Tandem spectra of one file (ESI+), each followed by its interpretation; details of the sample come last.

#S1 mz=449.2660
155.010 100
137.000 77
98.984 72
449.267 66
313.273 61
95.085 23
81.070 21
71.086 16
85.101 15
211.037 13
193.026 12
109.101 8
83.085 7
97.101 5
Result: Ranked ion formulas (unconfirmed): C22H42O7P+, score 0.60. Top candidate: [M+H]+ of C22H41O7P. Under C22H42O7P+: main product ions: 313.273 C19H37O3+, 211.037 C6H12O6P+, 193.026 C6H10O5P+, 155.010 C3H8O5P+, 137.000 C3H6O4P+, 109.101 C8H13+, 98.984 H4O4P+, 97.101 C7H13+, 95.085 C7H11+, 85.101 C6H13+, 83.085 C6H11+, 81.070 C6H9+, 71.086 C5H11+. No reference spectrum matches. tR 7.3 min.

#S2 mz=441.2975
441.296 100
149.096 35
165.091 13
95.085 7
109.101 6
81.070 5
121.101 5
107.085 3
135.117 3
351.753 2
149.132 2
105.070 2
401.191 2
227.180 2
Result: Tentative composition C26H42NaO4+. (p = 0.68). tR 7.8 min.
Chance of each structure for C26H42O4 [M+Na]+: CCC1C(=O)C2C3CCC(C(C)CCC(=O)O)C3(C)CCC2C2(C)CCC(O)CC12: 4%; 11'-Carboxy-alpha-chromanol, Cc1c(C)c2c(c(C)c1O)CCC(C)(CCCC(C)CCCC(C)CCC(=O)O)O2: 4%; CCC1C(O)C2C3CCC(C(C)CCC(=O)O)C3(C)CC(=O)C2C2(C)CCCCC12: 3%; none of these: 89%
Peaks: m/z 441.296 C26H42NaO4+ (precursor); m/z 227.180 C17H23+; m/z 165.091 C10H13O2+; m/z 149.132 C11H17+; m/z 149.096 C10H13O+; m/z 135.117 C10H15+; m/z 121.101 C9H13+; m/z 109.101 C8H13+; m/z 107.085 C8H11+; m/z 105.070 C8H9+; m/z 95.085 C7H11+; m/z 81.070 C6H9+

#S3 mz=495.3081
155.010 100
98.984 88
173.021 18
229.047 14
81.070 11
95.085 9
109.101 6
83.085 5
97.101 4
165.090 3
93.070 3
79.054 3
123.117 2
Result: Likely formula C24H47O8P ([M+H]+, ion C24H48O8P+). Class: Glycerophospholipids. (p = 0.99). tR 8.2 min.
Peaks: m/z 229.047 C6H14O7P+; m/z 173.021 C3H10O6P+; m/z 155.010 C3H8O5P+; m/z 109.101 C8H13+; m/z 98.984 H4O4P+; m/z 95.085 C7H11+; m/z 83.085 C6H11+; m/z 81.070 C6H9+

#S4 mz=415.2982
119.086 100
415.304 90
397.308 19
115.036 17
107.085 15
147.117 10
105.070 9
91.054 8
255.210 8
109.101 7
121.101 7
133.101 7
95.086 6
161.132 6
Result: Small ions: 147.117 C11H15+, 133.101 C10H13+, 121.101 C9H13+, 119.086 C9H11+, 109.101 C8H13+, 107.085 C8H11+, 105.070 C8H9+, 95.086 C7H11+, 91.054 C7H7+. No formula scored well. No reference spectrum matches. tR 7.4 min.

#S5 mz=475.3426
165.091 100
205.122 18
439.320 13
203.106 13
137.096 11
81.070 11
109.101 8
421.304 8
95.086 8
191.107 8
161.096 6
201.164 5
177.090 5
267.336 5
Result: Likely formula C29H46O5 ([M+H]+, ion C29H47O5+). Class: Prenol lipids. (p = 0.81). tR 7.5 min.
Peaks: m/z 439.320 C29H43O3+ loss of 2 H2O; m/z 205.122 C13H17O2+; m/z 203.106 C13H15O2+; m/z 201.164 C15H21+; m/z 191.107 C12H15O2+; m/z 177.090 C11H13O2+; m/z 165.091 C10H13O2+; m/z 161.096 C11H13O+; m/z 137.096 C9H13O+; m/z 109.101 C8H13+; m/z 95.086 C7H11+; m/z 81.070 C6H9+

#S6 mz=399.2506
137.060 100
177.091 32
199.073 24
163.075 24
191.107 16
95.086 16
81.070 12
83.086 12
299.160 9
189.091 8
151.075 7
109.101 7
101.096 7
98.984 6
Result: Likely Tri(butoxyethyl)phosphate, CCCCOCCOP(=O)(OCCOCCCC)OCCOCCCC (C18H39O7P, [M+H]+). Class: Organic phosphoric acids and derivatives. This scan alone may not settle the call. (p = 0.85). tR 7.8 min.
Chance of each structure for C18H39O7P [M+H]+: Tri(butoxyethyl)phosphate, CCCCOCCOP(=O)(OCCOCCCC)OCCOCCCC: 85%; none of these: 15%
Peaks: m/z 199.073 C6H16O5P+; m/z 191.107 C12H15O2+; m/z 189.091 C12H13O2+; m/z 177.091 C11H13O2+; m/z 163.075 C10H11O2+; m/z 151.075 C9H11O2+; m/z 137.060 C8H9O2+; m/z 109.101 C8H13+; m/z 101.096 C6H13O+ (*CCOCCCC); m/z 98.984 H4O4P+; m/z 95.086 C7H11+; m/z 83.086 C6H11+; m/z 81.070 C6H9+

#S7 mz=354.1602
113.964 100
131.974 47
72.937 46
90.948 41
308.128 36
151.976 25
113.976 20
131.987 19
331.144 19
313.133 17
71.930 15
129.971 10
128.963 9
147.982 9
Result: Probably not a sample metabolite as such: iron adduct ion, FeC16H30N2O3+. (p = 0.75). tR 8.0 min.

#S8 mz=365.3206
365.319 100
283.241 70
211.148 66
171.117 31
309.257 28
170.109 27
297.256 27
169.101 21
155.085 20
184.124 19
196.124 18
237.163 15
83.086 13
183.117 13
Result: Tentative composition C27H41+. (p = 0.75). tR 8.0 min.
Chance of each structure: Cc1cc2c(c3c1C(C(C)CCCC(C)C)CC3)CCC1CC(O)CCC21C as [M+H-H2O]+: 9%; Cc1c2c(cc3c1CCC1(C)C3CCC1C(C)CCCC(C)C)C=CCC2 as [M+H]+: 5%; none of these: 86%
Peaks: m/z 365.319 C27H41+ (precursor); m/z 309.257 C23H33+ loss of C4H8; m/z 283.241 C21H31+ loss of C6H10; m/z 237.163 C18H21+ loss of C9H20; m/z 211.148 C16H19+ loss of C11H22; m/z 196.124 C15H16+•; m/z 184.124 C14H16+•; m/z 183.117 C14H15+ loss of C13H26; m/z 171.117 C13H15+ loss of C14H26; m/z 170.109 C13H14+•; m/z 169.101 C13H13+ loss of C14H28; m/z 155.085 C12H11+; m/z 83.086 C6H11+

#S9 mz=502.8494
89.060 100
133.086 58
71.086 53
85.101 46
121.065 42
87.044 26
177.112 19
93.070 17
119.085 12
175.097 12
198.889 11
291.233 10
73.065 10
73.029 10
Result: Small ions: 133.086 C6H13O3+, 121.065 C8H9O+, 119.085 C9H11+, 93.070 C7H9+, 89.060 C4H9O2+, 87.044 C4H7O2+, 85.101 C6H13+, 73.065 C4H9O+, 73.029 C3H5O2+, 71.086 C5H11+. Possible markers: 133.086 (polyethylene glycol unit), 89.060 (polyethylene glycol unit). No formula scored well. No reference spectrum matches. tR 8.2 min.

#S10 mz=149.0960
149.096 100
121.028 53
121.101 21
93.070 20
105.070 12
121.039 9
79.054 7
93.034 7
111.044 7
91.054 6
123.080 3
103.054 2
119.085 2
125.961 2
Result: Composition C10H13O+; not identified further. (p = 1.00). tR 8.2 min.
Chance of each structure for C10H14O2 [M+H-H2O]+: Perillic acid, C=C(C)C1CC=C(C(=O)O)CC1: 27%; none of these: 73%
Peaks: m/z 149.096 C10H13O+ (precursor); m/z 123.080 C8H11O+ loss of C2H2; m/z 121.101 C9H13+ loss of CO; m/z 105.070 C8H9+ loss of C2H4O; m/z 93.070 C7H9+ loss of C3H4O; m/z 93.034 C6H5O+ loss of C4H8; m/z 91.054 C7H7+ loss of C3H6O; m/z 79.054 C6H7+ loss of C4H6O

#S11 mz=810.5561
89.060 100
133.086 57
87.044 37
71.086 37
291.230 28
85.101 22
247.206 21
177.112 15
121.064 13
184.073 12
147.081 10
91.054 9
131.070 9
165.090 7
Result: Tentatively CCCCCCCCCc1ccc(OCCOCCOCCOCCOCCOCCOCCOCCOCCOCCOCCOCCOCCO)cc1 or a related isomer (C41H76O14, [M+NH4]+). (p = 0.52). tR 8.3 min.
Chance of each structure for C41H76O14 [M+NH4]+: CCCCCCCCCc1ccc(OCCOCCOCCOCCOCCOCCOCCOCCOCCOCCOCCOCCOCCO)cc1: 36%; CCCCCCC(C)(C)c1ccc(OCCOCCOCCOCCOCCOCCOCCOCCOCCOCCOCCOCCOCCO)cc1: 7%; CCC(C)CCC(CC)c1ccc(OCCOCCOCCOCCOCCOCCOCCOCCOCCOCCOCCOCCOCCO)cc1: 5%; CCCCCC(C)(CC)c1ccc(OCCOCCOCCOCCOCCOCCOCCOCCOCCOCCOCCOCCOCCO)cc1: 4%; none of these: 48%
Peaks: m/z 247.206 C17H27O+; m/z 184.073 C9H12O4+•; m/z 177.112 C8H17O4+; m/z 165.090 C10H13O2+; m/z 147.081 C10H11O+; m/z 133.086 C6H13O3+; m/z 131.070 C6H11O3+; m/z 121.064 C8H9O+; m/z 91.054 C7H7+; m/z 89.060 C4H9O2+; m/z 87.044 C4H7O2+; m/z 85.101 C6H13+; m/z 71.086 C5H11+

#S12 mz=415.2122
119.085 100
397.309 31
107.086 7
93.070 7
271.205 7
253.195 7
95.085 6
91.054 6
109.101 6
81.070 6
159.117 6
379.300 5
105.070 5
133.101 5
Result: Small ions: 159.117 C12H15+, 119.085 C9H11+, 109.101 C8H13+, 107.086 C8H11+, 95.085 C7H11+, 93.070 C7H9+, 91.054 C7H7+, 81.070 C6H9+. No formula scored well. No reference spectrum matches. tR 8.0 min.

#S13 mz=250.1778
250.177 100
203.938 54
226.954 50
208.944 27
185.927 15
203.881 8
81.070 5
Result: Likely inorganic or metal-containing ion. (p = 0.80). tR 7.9 min.

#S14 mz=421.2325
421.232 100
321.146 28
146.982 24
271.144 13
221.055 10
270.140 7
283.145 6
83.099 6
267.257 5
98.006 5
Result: [M+Na]+ of C18H39O7P; best candidate, uncertain: Tri(butoxyethyl)phosphate, CCCCOCCOP(=O)(OCCOCCCC)OCCOCCCC. tR 7.8 min.

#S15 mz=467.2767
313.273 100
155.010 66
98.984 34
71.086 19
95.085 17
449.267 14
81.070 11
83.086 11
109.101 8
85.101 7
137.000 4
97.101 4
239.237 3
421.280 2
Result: Tentative composition C22H44O8P+. (p = 0.68). tR 7.3 min.
Peaks: m/z 449.267 C22H42O7P+ loss of H2O; m/z 313.273 C19H37O3+ loss of C3H7O5P; m/z 155.010 C3H8O5P+; m/z 137.000 C3H6O4P+; m/z 109.101 C8H13+; m/z 98.984 H4O4P+; m/z 95.085 C7H11+; m/z 85.101 C6H13+; m/z 83.086 C6H11+; m/z 81.070 C6H9+; m/z 71.086 C5H11+

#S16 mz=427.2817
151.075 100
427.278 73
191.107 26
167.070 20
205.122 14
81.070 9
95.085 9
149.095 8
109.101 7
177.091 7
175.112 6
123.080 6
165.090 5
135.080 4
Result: Ranked ion formulas (unconfirmed): C20H44O7P+, score 0.63; C25H40NaO4+, score 0.14. Top candidate: [M+H]+ of C20H43O7P. Under C20H44O7P+: main product ions: 205.122 C13H17O2+, 191.107 C12H15O2+, 177.091 C11H13O2+, 175.112 C12H15O+, 167.070 C9H11O3+, 165.090 C10H13O2+, 151.075 C9H11O2+, 149.095 C10H13O+, 135.080 C9H11O+, 123.080 C8H11O+, 109.101 C8H13+, 95.085 C7H11+, 81.070 C6H9+. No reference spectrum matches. tR 8.0 min.

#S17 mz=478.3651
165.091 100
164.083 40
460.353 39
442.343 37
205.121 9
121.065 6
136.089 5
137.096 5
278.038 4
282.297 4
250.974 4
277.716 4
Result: Small ions: 165.091 C10H13O2+, 121.065 C8H9O+. Ranked ion formulas (unconfirmed): C27H48N3O4+, score 0.10. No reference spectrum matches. tR 7.5 min.

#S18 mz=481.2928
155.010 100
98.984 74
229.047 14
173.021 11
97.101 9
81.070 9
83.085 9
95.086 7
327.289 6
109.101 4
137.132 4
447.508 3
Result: A weak lead: LPG O-17:2, C23H45O8P, [M+H]+. (p = 0.57). tR 7.9 min.
Peaks: m/z 327.289 C20H39O3+ loss of C3H7O5P; m/z 229.047 C6H14O7P+; m/z 173.021 C3H10O6P+; m/z 155.010 C3H8O5P+; m/z 98.984 H4O4P+; m/z 97.101 C7H13+; m/z 95.086 C7H11+; m/z 83.085 C6H11+; m/z 81.070 C6H9+

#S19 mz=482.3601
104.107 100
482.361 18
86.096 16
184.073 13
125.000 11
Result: Likely the lipid LPC O-16:0 (C24H52NO6P, [M+H]+). (p = 0.84). tR 7.4 min.
Peaks: m/z 482.361 C24H53NO6P+ (precursor); m/z 184.073 C5H15NO4P+; m/z 125.000 C2H6O4P+; m/z 104.107 C5H14NO+; m/z 86.096 C5H12N+

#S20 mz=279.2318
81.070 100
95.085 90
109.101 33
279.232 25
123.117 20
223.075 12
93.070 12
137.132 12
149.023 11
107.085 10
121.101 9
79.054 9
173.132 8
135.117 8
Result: Likely the lipid FA 18:3 (C18H30O2, [M+H]+). (p = 0.83). tR 7.4 min.
Peaks: m/z 279.232 C18H31O2+ (precursor); m/z 137.132 C10H17+ loss of C8H14O2; m/z 135.117 C10H15+ loss of C8H16O2; m/z 123.117 C9H15+ loss of C9H16O2; m/z 121.101 C9H13+ loss of C9H18O2; m/z 109.101 C8H13+ loss of C10H18O2; m/z 107.085 C8H11+ loss of C10H20O2; m/z 95.085 C7H11+ loss of C11H20O2; m/z 93.070 C7H9+ loss of C11H22O2; m/z 81.070 C6H9+ loss of C12H22O2; m/z 79.054 C6H7+

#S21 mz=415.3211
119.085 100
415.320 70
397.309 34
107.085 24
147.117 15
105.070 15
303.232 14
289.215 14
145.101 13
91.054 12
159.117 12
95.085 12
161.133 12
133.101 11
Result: Tentatively trihydroxycholestanoic acid, CC(CCCC(C)C1CCC2C3C(O)CC4CC(O)CCC4(C)C3CC(O)C12C)C(=O)O or a related isomer (C27H46O5, [M+H-2H2O]+). Class: Steroids and steroid derivatives. (p = 0.63). tR 7.4 min.
Chance of each structure for C27H46O5 [M+H-2H2O]+: trihydroxycholestanoic acid, CC(CCCC(C)C1CCC2C3C(O)CC4CC(O)CCC4(C)C3CC(O)C12C)C(=O)O: 8%; CCC1C(O)C2C(CC(O)C3(C)C(C(C)CC(C)C(=O)O)CCC23)C2(C)CCC(O)CC12: 3%; none of these: 89%
Peaks: m/z 415.320 C27H43O3+ (precursor); m/z 397.309 C27H41O2+ loss of H2O; m/z 303.232 C20H31O2+ loss of C7H12O; m/z 289.215 C19H29O2+ loss of C8H14O; m/z 161.133 C12H17+; m/z 159.117 C12H15+; m/z 147.117 C11H15+; m/z 145.101 C11H13+; m/z 133.101 C10H13+; m/z 119.085 C9H11+; m/z 107.085 C8H11+; m/z 105.070 C8H9+; m/z 95.085 C7H11+; m/z 91.054 C7H7+

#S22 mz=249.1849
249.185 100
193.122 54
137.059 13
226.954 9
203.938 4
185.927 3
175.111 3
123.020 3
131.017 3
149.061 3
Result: [M+H]+ of C16H24O2; best candidate, uncertain: 3',5'-Bis(tert-butyl)-4'-hydroxyacetophenone, CC(=O)c1cc(C(C)(C)C)c(O)c(C(C)(C)C)c1. (p = 0.55). tR 7.6 min.
Chance of each structure for C16H24O2 [M+H]+: 3',5'-Bis(tert-butyl)-4'-hydroxyacetophenone, CC(=O)c1cc(C(C)(C)C)c(O)c(C(C)(C)C)c1: 55%; 1-(3,5-dibutyl-4-hydroxyphenyl)ethanone, CCCCc1cc(C(C)=O)cc(CCCC)c1O: 4%; none of these: 41%
Peaks: m/z 249.185 C16H25O2+ (precursor); m/z 193.122 C12H17O2+ loss of C4H8; m/z 175.111 C12H15O+ loss of C4H10O; m/z 137.059 C8H9O2+ loss of C8H16

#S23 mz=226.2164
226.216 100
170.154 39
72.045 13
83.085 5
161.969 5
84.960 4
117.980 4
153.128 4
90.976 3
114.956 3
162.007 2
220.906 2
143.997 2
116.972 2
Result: A weak lead: FA 10:1 amide of isobutylamine, C14H27NO, [M+H]+. (p = 0.67). tR 7.3 min.
Peaks: m/z 226.216 C14H28NO+ (precursor); m/z 170.154 C10H20NO+ loss of C4H8; m/z 153.128 C10H17O+ loss of C4H11N; m/z 83.085 C6H11+ loss of C8H17NO; m/z 72.045 C3H6NO+ loss of C11H22

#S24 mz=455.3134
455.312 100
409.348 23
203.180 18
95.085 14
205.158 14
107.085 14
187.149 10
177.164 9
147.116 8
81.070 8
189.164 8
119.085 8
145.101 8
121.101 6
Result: Tentative composition C27H44NaO4+. This ion alone may not settle the call. (p = 0.80). tR 8.0 min.
Peaks: m/z 455.312 C27H44NaO4+ (precursor); m/z 205.158 C14H21O+; m/z 203.180 C15H23+; m/z 189.164 C14H21+; m/z 187.149 C14H19+; m/z 177.164 C13H21+; m/z 147.116 C11H15+; m/z 145.101 C11H13+; m/z 121.101 C9H13+; m/z 119.085 C9H11+; m/z 107.085 C8H11+; m/z 95.085 C7H11+; m/z 81.070 C6H9+

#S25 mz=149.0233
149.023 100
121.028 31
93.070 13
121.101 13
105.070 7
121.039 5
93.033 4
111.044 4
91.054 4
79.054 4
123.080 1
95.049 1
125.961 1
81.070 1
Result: Composition C8H5O3+; not identified further. tR 8.2 min.

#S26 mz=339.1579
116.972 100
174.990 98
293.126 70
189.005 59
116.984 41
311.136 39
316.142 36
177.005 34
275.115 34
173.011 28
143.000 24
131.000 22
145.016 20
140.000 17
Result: No formula scored well. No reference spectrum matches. tR 8.0 min.

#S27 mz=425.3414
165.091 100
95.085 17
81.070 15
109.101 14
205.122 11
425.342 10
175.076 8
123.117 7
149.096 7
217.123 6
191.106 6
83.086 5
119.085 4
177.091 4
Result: Tentatively alpha-Tocotrienol, CC(C)=CCCC(C)=CCCC(C)=CCCC1(C)CCc2c(C)c(O)c(C)c(C)c2O1 or a related isomer (C29H44O2, [M+H]+). Class: Prenol lipids. (p = 0.52). tR 8.2 min.
Chance of each structure for C29H44O2 [M+H]+: alpha-Tocotrienol, CC(C)=CCCC(C)=CCCC(C)=CCCC1(C)CCc2c(C)c(O)c(C)c(C)c2O1: 30%; C=C(CCC=C(C)CCC=C(C)CCC=C(C)C)CCc1c(C)c(O)c(C)c(C)c1O: 9%; CCC(C)=CCCC(C)=CCCC(C)=CCCC1CCc2c(C)c(O)c(C)c(C)c2O1: 4%; none of these: 57%
Peaks: m/z 425.342 C29H45O2+ (precursor); m/z 217.123 C14H17O2+; m/z 205.122 C13H17O2+; m/z 175.076 C11H11O2+; m/z 165.091 C10H13O2+; m/z 149.096 C10H13O+; m/z 123.117 C9H15+; m/z 119.085 C9H11+; m/z 109.101 C8H13+; m/z 95.085 C7H11+; m/z 83.086 C6H11+; m/z 81.070 C6H9+

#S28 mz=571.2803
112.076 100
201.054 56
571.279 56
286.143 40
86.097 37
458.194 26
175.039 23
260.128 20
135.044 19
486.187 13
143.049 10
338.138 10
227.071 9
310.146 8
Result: Likely formula C34H38N2O6 ([M+H]+, ion C34H39N2O6+). Class: Benzodioxoles. (p = 0.96). tR 7.6 min.
Chance of each structure for C34H38N2O6 [M+H]+: O=C(C1C=CC(c2ccc3c(c2)OCO3)C(C(=O)N2CCCCC2)C1C=Cc1ccc2c(c1)OCO2)N1CCCCC1: 18%; Pipercyclobutanamide A(rel), O=C(C=CC1C(C=Cc2ccc3c(c2)OCO3)C(C(=O)N2CCCCC2)C1c1ccc2c(c1)OCO2)N1CCCCC1: 9%; O=C(C1C=CC(c2ccc3c(c2)OCO3)C(C=Cc2ccc3c(c2)OCO3)C1C(=O)N1CCCCC1)N1CCCCC1: 9%; O=C(C=CC1C(c2ccc3c(c2)OCO3)C=CC(C(=O)N2CCCCC2)C1c1ccc2c(c1)OCO2)N1CCCCC1: 8%; O=C(C=CC1C(c2ccc3c(c2)OCO3)C(C=CC(=O)N2CCCCC2)C1c1ccc2c(c1)OCO2)N1CCCCC1: 3%; none of these: 53%
Peaks: m/z 571.279 C34H39N2O6+ (precursor); m/z 338.138 C20H20NO4+; m/z 286.143 C17H20NO3+; m/z 260.128 C15H18NO3+; m/z 227.071 C14H11O3+; m/z 201.054 C12H9O3+; m/z 175.039 C10H7O3+; m/z 143.049 C10H7O+; m/z 135.044 C8H7O2+; m/z 112.076 C6H10NO+; m/z 86.097 C5H12N+

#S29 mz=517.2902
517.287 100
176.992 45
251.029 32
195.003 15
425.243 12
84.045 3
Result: Likely formula C24H47O8P ([M+Na]+, ion C24H47NaO8P+). Class: Glycerophospholipids. (p = 0.92). tR 8.3 min.
Peaks: m/z 517.287 C24H47NaO8P+ (precursor); m/z 425.243 C21H39NaO5P+ loss of C3H8O3; m/z 251.029 C6H13NaO7P+; m/z 195.003 C3H9NaO6P+; m/z 176.992 C3H7NaO5P+

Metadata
The study covers: Homo sapiens, Solanum lycopersicum
Acquired on: Q Exactive
Study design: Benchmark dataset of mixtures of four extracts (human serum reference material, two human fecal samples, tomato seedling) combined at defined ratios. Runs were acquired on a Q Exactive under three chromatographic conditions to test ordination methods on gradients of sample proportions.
Sample metadata: extract: 70/30 methanol/water, SPE; material: mixture of extracts; group: mixture percent fecal 1_fecal 2_tomato_serum: 0_50_0_50; method: C18-polar chromatography, positive mode, Q Exactive
Study: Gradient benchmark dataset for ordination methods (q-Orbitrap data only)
Tags: non-targeted LC-MS/MS, metabolomics, Benchmarking dataset, Gradient benchmarking dataset
Repository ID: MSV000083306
